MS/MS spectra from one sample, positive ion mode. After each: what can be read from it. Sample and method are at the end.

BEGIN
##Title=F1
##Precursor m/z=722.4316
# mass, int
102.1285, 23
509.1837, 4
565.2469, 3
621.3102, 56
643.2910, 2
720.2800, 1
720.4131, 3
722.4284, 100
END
Low-mass fragments fit 102.1285 C6H16N+. Tentative formulas, best first: C35H64NO14+ (83% of fragment height). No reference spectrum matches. RT 4.8 min.

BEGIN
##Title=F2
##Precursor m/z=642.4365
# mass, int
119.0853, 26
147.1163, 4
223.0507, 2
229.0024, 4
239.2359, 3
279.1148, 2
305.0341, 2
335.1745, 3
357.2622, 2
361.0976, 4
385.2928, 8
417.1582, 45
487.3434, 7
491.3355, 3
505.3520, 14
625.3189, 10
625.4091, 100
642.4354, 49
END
Neutral losses: NH3 to 625.4091. Low-mass fragments fit 119.0853 C9H11+. Formula: undetermined. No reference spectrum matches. RT 4.7 min.

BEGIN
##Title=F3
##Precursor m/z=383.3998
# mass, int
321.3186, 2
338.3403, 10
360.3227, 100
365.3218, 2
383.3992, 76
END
Composition C24H51N2O+; not identified further. A better scan would help confirm this. RT 4.5 min.

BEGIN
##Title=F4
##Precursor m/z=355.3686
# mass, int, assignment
57.0718, 3, 
69.0714, 4, 
83.0864, 4, 
95.0859, 2, 
97.1014, 3, 
121.1010, 3, 
135.1161, 4, C10H15+
149.1320, 3, 
163.1469, 2, 
303.3043, 13, 
321.3149, 23, 
338.3410, 100, C22H44NO+ (NH3 lost)
344.3480, 3, 
END
Ion formula probably C22H47N2O+. RT 4.5 min.

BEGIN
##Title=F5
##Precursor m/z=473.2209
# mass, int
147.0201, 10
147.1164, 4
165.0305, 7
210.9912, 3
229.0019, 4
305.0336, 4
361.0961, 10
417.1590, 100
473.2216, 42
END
Neutral losses: C4H8 to 417.1590. Tentative formulas, best first: C23H39O6P2+ (97% of fragment height). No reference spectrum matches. RT 4.6 min.

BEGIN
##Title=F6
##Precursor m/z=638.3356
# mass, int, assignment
215.1427, 7, C15H19O+
223.0510, 10, 
243.1738, 3, 
271.2049, 15, C19H27O+
279.1135, 15, 
297.1245, 3, 
335.1759, 23, 
397.0596, 7, C17H19O7P2+
433.1530, 5, C19H31O7P2+
453.1204, 21, C21H27O7P2+
509.1819, 55, C25H35O7P2+
565.2441, 65, C29H43O7P2+ (C4H11N lost)
619.3238, 6, 
621.3057, 100, 
622.3604, 15, 
622.7277, 4, 
622.7650, 7, 
622.9314, 12, 
623.1264, 11, 
623.3153, 9, 
623.5218, 7, 
638.3328, 12, precursor
END
Ion formula probably C33H54NO7P2+. RT 4.7 min.
Possible structures for C33H50O7P2 [M+NH4]+ (probability): CC(C)(C)c1ccc(OP2OCC3(CO2)COP(=O)(Oc2ccc(C(C)(C)C)cc2C(C)(C)C)OC3)c(C(C)(C)C)c1, p=0.39; none of these, p=0.61

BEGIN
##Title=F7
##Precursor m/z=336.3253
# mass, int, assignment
57.0706, 3, C4H9+
69.0696, 2, C5H9+
71.0863, 2, C5H11+
81.0690, 3, C6H9+
83.0850, 2, C6H11+
95.0853, 3, C7H11+
109.1035, 2, 
121.1018, 3, C9H13+
128.1122, 2, 
133.0986, 2, 
147.1165, 2, C11H15+
151.0956, 4, 
175.1447, 5, 
210.1824, 2, 
212.2028, 2, 
221.2250, 2, C16H29+
235.2377, 3, 
240.2272, 2, 
301.2880, 15, C22H37+ (H2O + NH3 lost)
319.1534, 2, 
319.2975, 37, C22H39O+ (NH3 lost)
336.3254, 100, precursor
END
Ion formula probably C22H42NO+. RT 4.3 min.

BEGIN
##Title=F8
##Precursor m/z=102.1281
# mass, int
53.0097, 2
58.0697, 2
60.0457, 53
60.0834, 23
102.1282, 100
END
Ion formula probably C6H16N+. RT 5.0 min.

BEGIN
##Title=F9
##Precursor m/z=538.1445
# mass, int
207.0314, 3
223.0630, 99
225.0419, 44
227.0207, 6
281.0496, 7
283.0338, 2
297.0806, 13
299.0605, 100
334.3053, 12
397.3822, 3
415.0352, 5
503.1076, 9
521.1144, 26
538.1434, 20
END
Reads as siloxane background ion. RT 4.5 min.

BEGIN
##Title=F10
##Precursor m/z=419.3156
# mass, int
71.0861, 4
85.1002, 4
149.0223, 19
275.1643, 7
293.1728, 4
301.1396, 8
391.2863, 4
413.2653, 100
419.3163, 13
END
Composition C26H43O4+; not identified further. Much of the strong signal is not assigned to this ion. RT 5.0 min.

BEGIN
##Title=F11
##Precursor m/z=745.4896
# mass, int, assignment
163.1103, 4, 
219.1739, 100, C15H23O+
672.3983, 2, 
728.4601, 13, C44H62N3O6+ (NH3 lost)
745.4879, 93, precursor
END
Tentatively CC(C)(C)c1cc(Cn2c(=O)n(Cc3cc(C(C)(C)C)c(O)c(C(C)(C)C)c3)c(=O)n(Cc3cc(C(C)(C)C)c(O)c(C(C)(C)C)c3)c2=O)ccc1O (C44H61N3O6, [M+NH4]+). Class: Benzene and substituted derivatives. RT 4.2 min.
Possible structures for C44H61N3O6 [M+NH4]+ (probability): CC(C)(C)c1cc(Cn2c(=O)n(Cc3cc(C(C)(C)C)c(O)c(C(C)(C)C)c3)c(=O)n(Cc3cc(C(C)(C)C)c(O)c(C(C)(C)C)c3)c2=O)ccc1O, p=0.67; none of these, p=0.33

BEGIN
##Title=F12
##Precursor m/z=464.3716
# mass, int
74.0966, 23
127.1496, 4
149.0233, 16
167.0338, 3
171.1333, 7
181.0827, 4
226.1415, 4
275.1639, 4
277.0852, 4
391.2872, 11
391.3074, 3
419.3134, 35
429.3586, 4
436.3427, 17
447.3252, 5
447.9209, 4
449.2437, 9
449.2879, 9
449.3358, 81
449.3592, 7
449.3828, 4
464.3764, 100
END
Ion formula probably C28H50NO4+. A better scan would help confirm this. RT 4.9 min.

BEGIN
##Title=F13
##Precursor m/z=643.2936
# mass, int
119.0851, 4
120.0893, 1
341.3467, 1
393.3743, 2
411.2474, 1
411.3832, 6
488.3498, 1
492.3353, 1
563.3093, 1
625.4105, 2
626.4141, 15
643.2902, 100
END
Ion formula probably C33H50NaO7P2+. Another ion of the same compound would help confirm this. RT 4.6 min.

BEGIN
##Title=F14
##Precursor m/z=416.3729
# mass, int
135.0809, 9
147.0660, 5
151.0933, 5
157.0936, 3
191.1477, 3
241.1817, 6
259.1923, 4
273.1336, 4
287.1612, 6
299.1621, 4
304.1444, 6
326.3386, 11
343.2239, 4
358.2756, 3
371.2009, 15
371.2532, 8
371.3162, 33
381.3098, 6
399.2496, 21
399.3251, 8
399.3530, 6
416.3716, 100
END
Ion formula probably C24H50NO4+. RT 4.3 min.

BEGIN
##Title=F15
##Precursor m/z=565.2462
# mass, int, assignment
215.1421, 3, C15H19O+
223.0506, 15, 
241.0612, 3, C11H14O4P+
271.2040, 4, C19H27O+
279.1129, 10, 
297.1233, 2, 
335.1760, 6, 
397.0593, 4, C17H19O7P2+
453.1207, 16, C21H27O7P2+
509.1827, 64, C25H35O7P2+ (C4H8 lost)
565.2454, 100, precursor
END
Ion formula probably C29H43O7P2+. RT 4.8 min.

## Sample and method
Species: Mus musculus
Sample: material: plasma; treatment: maternal control diet, no BPA; time: 10 months
Project: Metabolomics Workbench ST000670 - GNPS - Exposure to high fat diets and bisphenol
